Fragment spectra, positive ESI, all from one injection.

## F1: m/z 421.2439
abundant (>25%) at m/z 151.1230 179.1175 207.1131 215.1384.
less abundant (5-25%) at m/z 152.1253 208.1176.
Ion C21H33N4O5+, likely [M+H]+ of C21H32N4O5; structure open. Likely class: Carboxylic acids and derivatives. Eluted at 6.3 min.
Annotated peaks: 151.1230 = C9H15N2+ | 179.1175 = C10H15N2O+ | 207.1131 = C11H15N2O2+ | 215.1384 = C10H19N2O3+

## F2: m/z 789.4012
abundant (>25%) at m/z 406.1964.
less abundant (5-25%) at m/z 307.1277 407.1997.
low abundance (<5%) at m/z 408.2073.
Tentative composition C36H58N6NaO12+. Eluted at 6.4 min.

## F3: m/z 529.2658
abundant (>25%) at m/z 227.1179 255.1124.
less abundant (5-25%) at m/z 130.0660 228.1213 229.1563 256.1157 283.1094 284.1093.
Tentative composition C27H37N4O7+. Another ion of the same compound would help confirm this. Eluted at 6.5 min.
Annotated peaks: 130.0660 = C9H8N+ | 227.1179 = C14H15N2O+ | 229.1563 = C14H19N3+• | 255.1124 = C15H15N2O2+ | 283.1094 = C19H13N3+•

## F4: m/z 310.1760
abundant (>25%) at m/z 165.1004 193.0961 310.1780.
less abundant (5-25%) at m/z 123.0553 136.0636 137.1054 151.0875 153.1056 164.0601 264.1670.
Ion C15H24N3O4+, likely [M+H]+ of C15H23N3O4; structure open. A better scan would help confirm this. Eluted at 6.5 min.
Annotated peaks: 123.0553 = C6H7N2O+ | 136.0636 = C7H8N2O+• | 193.0961 = C10H13N2O2+ | 310.1780 = C15H24N3O4+ precursor
Chance of each structure for C15H25N3O5 [M+H-H2O]+: Zelquistinel, CC(O)C(C(N)=O)N1CC2(CCCN2C(=O)OC(C)(C)C)C1=O (11%) | other (89%)

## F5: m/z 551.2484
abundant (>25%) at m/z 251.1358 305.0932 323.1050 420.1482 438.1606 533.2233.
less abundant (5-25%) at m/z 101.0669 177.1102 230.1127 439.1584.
No confident match or formula. Eluted at 6.5 min.

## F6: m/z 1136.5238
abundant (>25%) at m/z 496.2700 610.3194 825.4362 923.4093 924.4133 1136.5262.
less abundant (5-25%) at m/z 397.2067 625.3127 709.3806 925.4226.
No annotation. Eluted at 6.5 min.

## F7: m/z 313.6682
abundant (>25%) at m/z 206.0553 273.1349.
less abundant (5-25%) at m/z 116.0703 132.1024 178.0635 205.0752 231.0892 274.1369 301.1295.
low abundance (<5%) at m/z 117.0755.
Unknown. Eluted at 6.6 min.

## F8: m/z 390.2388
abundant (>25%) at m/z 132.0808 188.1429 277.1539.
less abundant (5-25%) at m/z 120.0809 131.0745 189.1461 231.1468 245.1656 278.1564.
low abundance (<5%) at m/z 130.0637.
Tentative composition C21H32N3O4+. Eluted at 6.6 min.
Annotated peaks: 120.0809 = C8H10N+ | 132.0808 = C9H10N+ | 188.1429 = C13H18N+ | 245.1656 = C15H21N2O+ | 277.1539 = C15H21N2O3+

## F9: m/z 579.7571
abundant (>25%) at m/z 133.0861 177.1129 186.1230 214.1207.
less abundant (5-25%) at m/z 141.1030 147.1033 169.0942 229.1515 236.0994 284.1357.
Fragments with one fitting formula: 141.1030 C7H13N2O+, 133.0861 C6H13O3+. Possible markers: 133.0861 (polyethylene glycol unit). Eluted at 6.6 min.

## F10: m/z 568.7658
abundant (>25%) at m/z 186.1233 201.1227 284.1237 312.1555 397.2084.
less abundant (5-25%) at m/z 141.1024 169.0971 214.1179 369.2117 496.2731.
Fragments with one fitting formula: 141.1024 C7H13N2O+. Eluted at 6.6 min.

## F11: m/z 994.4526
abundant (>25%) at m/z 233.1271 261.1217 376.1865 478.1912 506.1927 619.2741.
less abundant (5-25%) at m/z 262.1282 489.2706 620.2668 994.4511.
Tentative composition C47H64N9O15+. Eluted at 6.7 min.

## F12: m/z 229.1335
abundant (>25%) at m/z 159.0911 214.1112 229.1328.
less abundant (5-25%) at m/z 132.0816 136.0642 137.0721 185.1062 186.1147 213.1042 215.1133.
Tentative composition C14H17N2O+. This spectrum alone may not be enough to confirm it. Eluted at 6.8 min.

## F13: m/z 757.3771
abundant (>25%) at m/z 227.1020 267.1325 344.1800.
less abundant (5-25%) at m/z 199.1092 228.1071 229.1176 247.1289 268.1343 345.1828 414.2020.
Tentative composition C37H53N6O11+. Eluted at 6.8 min.
Annotated peaks: 199.1092 = C12H13N3+• | 227.1020 = C10H15N2O4+ | 229.1176 = C10H17N2O4+ | 414.2020 = C22H28N3O5+

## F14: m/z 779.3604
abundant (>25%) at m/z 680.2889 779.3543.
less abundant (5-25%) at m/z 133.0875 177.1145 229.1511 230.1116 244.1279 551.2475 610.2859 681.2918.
Tentative composition C37H52N6NaO11+. Another ion of the same compound would help confirm this. Eluted at 6.8 min.
Annotated peaks: 229.1511 = C9H22N2NaO3+ | 230.1116 = C7H17N3NaO4+ | 779.3543 = C37H52N6NaO11+ precursor

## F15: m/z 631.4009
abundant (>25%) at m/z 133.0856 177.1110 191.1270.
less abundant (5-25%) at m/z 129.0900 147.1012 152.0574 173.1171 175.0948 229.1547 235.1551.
No annotation. Eluted at 6.9 min.

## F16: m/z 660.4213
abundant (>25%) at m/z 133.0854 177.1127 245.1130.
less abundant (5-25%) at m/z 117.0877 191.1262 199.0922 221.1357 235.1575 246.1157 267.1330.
Tentative formulas, best first: C36H58N3O8+ 0.10. Eluted at 6.9 min.

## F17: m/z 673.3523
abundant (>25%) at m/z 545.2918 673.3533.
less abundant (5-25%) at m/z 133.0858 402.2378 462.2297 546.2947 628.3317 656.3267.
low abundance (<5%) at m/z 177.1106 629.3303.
Ion C31H50N6NaO9+, likely [M+Na]+ of C31H50N6O9; structure open. Eluted at 6.9 min.
Annotated peaks: 628.3317 = C30H47N5NaO8+ (CH3NO lost) | 656.3267 = C31H47N5NaO9+ (NH3 lost) | 673.3533 = C31H50N6NaO9+ precursor

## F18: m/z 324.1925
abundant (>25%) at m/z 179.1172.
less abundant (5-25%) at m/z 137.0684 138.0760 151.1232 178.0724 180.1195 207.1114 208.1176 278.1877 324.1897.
Ion C16H26N3O4+, likely [M+H]+ of C16H25N3O4; structure open. Likely class: Carboxylic acids and derivatives. A better scan would help confirm this. Eluted at 7.0 min.
Annotated peaks: 138.0760 = C4H12NO4+ | 151.1232 = C9H15N2+ | 179.1172 = C10H15N2O+ | 324.1897 = C16H26N3O4+ precursor

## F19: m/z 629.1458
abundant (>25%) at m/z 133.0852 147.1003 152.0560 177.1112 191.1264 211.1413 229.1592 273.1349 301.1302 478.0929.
Tentative composition C20H26N10O12P+. Eluted at 7.0 min.
Annotated peaks: 133.0852 = C6H13O3+ | 177.1112 = C8H17O4+
Chance of each structure for C20H25N10O12P [M+H]+: Nc1nc2c(ncn2C2OC(COP(=O)(O)OC3C(CO)OC(n4cnc5c(=O)[nH]c(N)nc54)C3O)C(O)C2O)c(=O)[nH]1 (19%) | Nc1nc2c(ncn2C2OC(COP(=O)(O)OC3C(O)C(CO)OC3n3cnc4c(=O)[nH]c(N)nc43)C(O)C2O)c(=O)[nH]1 (5%) | other (76%)

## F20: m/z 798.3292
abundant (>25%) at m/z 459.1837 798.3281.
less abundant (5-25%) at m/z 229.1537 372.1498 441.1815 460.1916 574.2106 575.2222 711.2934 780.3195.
Ion C35H49N7NaO13+, likely [M+Na]+ of C35H49N7O13; structure open. Likely class: Polypeptides. Another ion of the same compound would help confirm this. Eluted at 7.1 min.
Annotated peaks: 229.1537 = C11H21N2O3+ | 711.2934 = C32H44N6NaO11+ (C3H5NO2 lost) | 780.3195 = C35H47N7NaO12+ (H2O lost) | 798.3281 = C35H49N7NaO13+ precursor

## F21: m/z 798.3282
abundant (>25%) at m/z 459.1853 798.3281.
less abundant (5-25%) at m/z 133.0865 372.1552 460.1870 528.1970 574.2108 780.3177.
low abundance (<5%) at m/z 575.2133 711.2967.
Ion C35H49N7NaO13+, likely [M+Na]+ of C35H49N7O13; structure open. Likely class: Polypeptides. Another ion of the same compound would help confirm this. Eluted at 7.1 min.
Annotated peaks: 133.0865 = C6H13O3+ | 780.3177 = C35H47N7NaO12+ (H2O lost) | 798.3281 = C35H49N7NaO13+ precursor

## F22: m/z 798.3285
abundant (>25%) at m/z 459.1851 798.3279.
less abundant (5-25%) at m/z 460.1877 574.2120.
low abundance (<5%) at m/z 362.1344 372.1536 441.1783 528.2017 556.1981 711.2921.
Ion C35H49N7NaO13+, likely [M+Na]+ of C35H49N7O13; structure open. Likely class: Polypeptides. Another ion of the same compound would help confirm this. Eluted at 7.2 min.
Annotated peaks: 711.2921 = C32H44N6NaO11+ (C3H5NO2 lost) | 798.3279 = C35H49N7NaO13+ precursor

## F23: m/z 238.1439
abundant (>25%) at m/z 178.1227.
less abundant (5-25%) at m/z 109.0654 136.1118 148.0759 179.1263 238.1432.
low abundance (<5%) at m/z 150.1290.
Ion C13H20NO3+, likely [M+H]+ of C13H19NO3; structure open. Eluted at 7.2 min.
Annotated peaks: 109.0654 = C7H9O+ | 136.1118 = C9H14N+ | 148.0759 = C9H10NO+ (C4H10O2 lost) | 178.1227 = C11H16NO+ (C2H4O2 lost) | 238.1432 = C13H20NO3+ precursor

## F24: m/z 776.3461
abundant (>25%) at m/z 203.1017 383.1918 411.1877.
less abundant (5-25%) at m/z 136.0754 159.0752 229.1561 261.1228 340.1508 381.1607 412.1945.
Ion C35H50N7O13+, likely [M+H]+ of C35H49N7O13; structure open. Likely class: Polypeptides. Eluted at 7.4 min.
Annotated peaks: 136.0754 = C8H10NO+ | 203.1017 = C8H15N2O4+ | 229.1561 = C14H19N3+• | 261.1228 = C14H17N2O3+

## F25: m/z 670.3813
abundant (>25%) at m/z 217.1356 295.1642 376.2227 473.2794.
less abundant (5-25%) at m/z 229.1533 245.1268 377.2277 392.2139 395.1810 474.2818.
Ion C35H52N5O8+, likely [M+H]+ of C35H51N5O8; structure open. Likely class: Polypeptides. Eluted at 7.7 min.
Annotated peaks: 295.1642 = C15H23N2O4+ | 376.2227 = C20H30N3O4+ | 377.2277 = C17H33N2O7+ | 392.2139 = C15H30N5O7+ | 395.1810 = C19H27N2O7+ | 473.2794 = C30H37N2O3+

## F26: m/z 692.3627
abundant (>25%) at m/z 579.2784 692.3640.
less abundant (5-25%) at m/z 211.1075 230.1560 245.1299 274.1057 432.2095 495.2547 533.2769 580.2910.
Ion C35H51N5NaO8+, likely [M+Na]+ of C35H51N5O8; structure open. Likely class: Polypeptides. Another ion of the same compound would help confirm this. Eluted at 7.7 min.
Annotated peaks: 211.1075 = C10H15N2O3+ | 692.3640 = C35H51N5NaO8+ precursor

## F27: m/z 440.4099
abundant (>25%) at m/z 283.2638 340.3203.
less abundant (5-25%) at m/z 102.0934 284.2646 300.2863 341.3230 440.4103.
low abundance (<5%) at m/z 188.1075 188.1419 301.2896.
Ion C27H54NO3+, likely [M+H]+ of C27H53NO3; structure open. A better scan would help confirm this. Eluted at 7.8 min.
Annotated peaks: 283.2638 = C18H35O2+ | 340.3203 = C21H42NO2+ | 440.4103 = C27H54NO3+ precursor
Chance of each structure for C27H53NO3 [M+H]+: CCCCCCCCCCCCCCCC(=O)OCCN1C(C)(C)CC(O)CC1(C)C (in silico) (18%) | other (82%)

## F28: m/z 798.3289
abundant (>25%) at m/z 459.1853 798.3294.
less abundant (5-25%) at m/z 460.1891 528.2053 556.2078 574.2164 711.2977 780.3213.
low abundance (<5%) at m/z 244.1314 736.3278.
Ion C35H49N7NaO13+, likely [M+Na]+ of C35H49N7O13; structure open. Likely class: Polypeptides. Another ion of the same compound would help confirm this. Eluted at 7.8 min.
Annotated peaks: 736.3278 = C34H47N7NaO10+ (CH2O3 lost) | 780.3213 = C35H47N7NaO12+ (H2O lost) | 798.3294 = C35H49N7NaO13+ precursor

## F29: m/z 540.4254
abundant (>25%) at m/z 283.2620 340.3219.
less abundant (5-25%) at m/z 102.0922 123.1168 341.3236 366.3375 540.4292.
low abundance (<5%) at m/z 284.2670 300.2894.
Ion C31H58NO6+, likely [M+H]+ of C31H57NO6; structure open. Likely class: Fatty Acyls. Eluted at 7.9 min.
Annotated peaks: 102.0922 = C5H12NO+ | 123.1168 = C9H15+ | 283.2620 = C18H35O2+ | 300.2894 = C18H38NO2+ | 340.3219 = C21H42NO2+ | 366.3375 = C23H44NO2+ | 540.4292 = C31H58NO6+ precursor
Chance of each structure for C31H57NO6 [M+H]+: CCCCCCCCCCCCCCCC(=O)OCCN1C(C)(C)CC(OC(=O)CCC(=O)O)CC1(C)C (in silico) (23%) | other (77%)

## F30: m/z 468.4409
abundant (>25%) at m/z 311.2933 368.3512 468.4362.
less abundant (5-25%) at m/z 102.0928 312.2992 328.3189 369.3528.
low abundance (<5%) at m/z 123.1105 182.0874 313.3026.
Tentatively CCCCCCCCCCCCCCCCCC(=O)OCCN1C(C)(C)CC(O)CC1(C)C or a related isomer (C29H57NO3, [M+H]+). Eluted at 8.2 min.
Annotated peaks: 311.2933 = C20H39O2+ | 328.3189 = C20H42NO2+ | 368.3512 = C23H46NO2+ | 468.4362 = C29H58NO3+ precursor
Chance of each structure for C29H57NO3 [M+H]+: CCCCCCCCCCCCCCCCCC(=O)OCCN1C(C)(C)CC(O)CC1(C)C (62%) | other (38%)

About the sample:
Organism or sample type: Staphylococcus aureus
Instrument: maXis
Sample: setting: anaerobic; method: C18 reversed phase, maXis Q-TOF, ESI positive; extract: methanol-water (4:1); strain: JE2; medium: BHI with XAD16; material: culture XAD16 extract; treatment: monoculture
Data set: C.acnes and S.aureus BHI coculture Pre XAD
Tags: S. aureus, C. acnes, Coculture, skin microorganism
